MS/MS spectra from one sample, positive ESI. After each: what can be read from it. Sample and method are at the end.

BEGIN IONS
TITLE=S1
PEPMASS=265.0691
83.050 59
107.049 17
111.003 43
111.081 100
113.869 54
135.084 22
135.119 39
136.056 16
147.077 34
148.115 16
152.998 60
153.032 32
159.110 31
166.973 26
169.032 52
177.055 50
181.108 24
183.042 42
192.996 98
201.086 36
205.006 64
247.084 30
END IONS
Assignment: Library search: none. Formula: undetermined. Fragments with one fitting formula: 111.081 C7H11O+, 83.050 C5H7O+.

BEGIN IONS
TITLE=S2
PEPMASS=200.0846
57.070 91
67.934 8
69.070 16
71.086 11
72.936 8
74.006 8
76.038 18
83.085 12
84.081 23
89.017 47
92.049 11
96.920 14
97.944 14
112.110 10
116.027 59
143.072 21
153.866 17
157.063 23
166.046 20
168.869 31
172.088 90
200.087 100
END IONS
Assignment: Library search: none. Formula: undetermined. Precursor loses CO to 172.088. Fragments with one fitting formula: 92.049 C6H6N+, 84.081 C5H10N+, 83.085 C6H11+, 71.086 C5H11+, 69.070 C5H9+, 57.070 C4H9+. Possible markers: 84.081 (lysine or pipecolate immonium).

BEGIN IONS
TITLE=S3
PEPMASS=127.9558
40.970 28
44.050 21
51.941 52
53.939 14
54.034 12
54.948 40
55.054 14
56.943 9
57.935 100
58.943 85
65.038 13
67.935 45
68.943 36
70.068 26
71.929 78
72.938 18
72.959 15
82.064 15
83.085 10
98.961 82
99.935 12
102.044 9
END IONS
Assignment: Likely inorganic or metal-containing ion.

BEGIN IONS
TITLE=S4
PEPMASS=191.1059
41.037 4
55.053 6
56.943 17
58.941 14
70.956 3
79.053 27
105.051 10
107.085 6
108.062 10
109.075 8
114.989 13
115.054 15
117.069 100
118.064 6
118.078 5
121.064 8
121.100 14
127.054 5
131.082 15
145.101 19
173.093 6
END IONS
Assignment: C12H15O2+; most likely C12H14O2 as [M+H]+. No structure assigned.
Annotated peaks: 145.101 C11H13+ (loss of CH2O2) | 127.054 C10H7+ (loss of C2H8O2) | 121.100 C9H13+ (loss of C3H2O2) | 121.064 C8H9O+ (loss of C4H6O) | 117.069 C9H9+ (loss of C3H6O2) | 115.054 C9H7+ (loss of C3H8O2) | 107.085 C8H11+ (loss of C4H4O2) | 55.053 C4H7+

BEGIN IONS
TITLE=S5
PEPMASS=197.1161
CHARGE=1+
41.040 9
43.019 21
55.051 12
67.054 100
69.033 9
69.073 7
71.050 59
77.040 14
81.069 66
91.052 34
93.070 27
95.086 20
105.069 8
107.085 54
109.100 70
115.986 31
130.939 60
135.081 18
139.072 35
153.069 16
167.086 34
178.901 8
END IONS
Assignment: Ion formula probably C11H17O3+.
Annotated peaks: 135.081 C9H11O+ (loss of C2H6O2) | 109.100 C8H13+ (loss of C3H4O3) | 107.085 C8H11+ (loss of C3H6O3) | 105.069 C8H9+ (loss of C3H8O3) | 95.086 C7H11+ | 93.070 C7H9+ | 81.069 C6H9+ | 71.050 C4H7O+ | 69.033 C4H5O+ | 67.054 C5H7+ | 43.019 C2H3O+

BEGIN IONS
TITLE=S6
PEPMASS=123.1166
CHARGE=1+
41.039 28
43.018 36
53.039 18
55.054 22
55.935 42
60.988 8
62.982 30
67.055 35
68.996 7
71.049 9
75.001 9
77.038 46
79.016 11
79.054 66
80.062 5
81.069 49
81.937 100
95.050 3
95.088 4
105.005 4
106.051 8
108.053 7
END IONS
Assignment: Ion formula probably C9H15+. Some main peaks are unassigned, so the spectrum may be mixed.

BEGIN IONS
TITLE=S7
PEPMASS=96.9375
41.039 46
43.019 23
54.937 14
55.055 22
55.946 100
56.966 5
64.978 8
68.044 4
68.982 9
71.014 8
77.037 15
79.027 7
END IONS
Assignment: Likely inorganic or metal-containing ion. This scan alone may not settle the call.

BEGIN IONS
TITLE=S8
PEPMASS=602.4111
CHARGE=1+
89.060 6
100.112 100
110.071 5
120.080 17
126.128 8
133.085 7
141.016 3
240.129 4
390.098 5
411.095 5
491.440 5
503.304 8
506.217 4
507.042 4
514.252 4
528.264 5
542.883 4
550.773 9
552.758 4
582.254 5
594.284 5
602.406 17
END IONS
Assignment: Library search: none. Formula: undetermined. Fragments with one fitting formula: 126.128 C8H16N+, 100.112 C6H14N+, 89.060 C4H9O2+.

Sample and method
Organism: Homo sapiens
Acquired on: 6545 Q-TOF LC/MS
Study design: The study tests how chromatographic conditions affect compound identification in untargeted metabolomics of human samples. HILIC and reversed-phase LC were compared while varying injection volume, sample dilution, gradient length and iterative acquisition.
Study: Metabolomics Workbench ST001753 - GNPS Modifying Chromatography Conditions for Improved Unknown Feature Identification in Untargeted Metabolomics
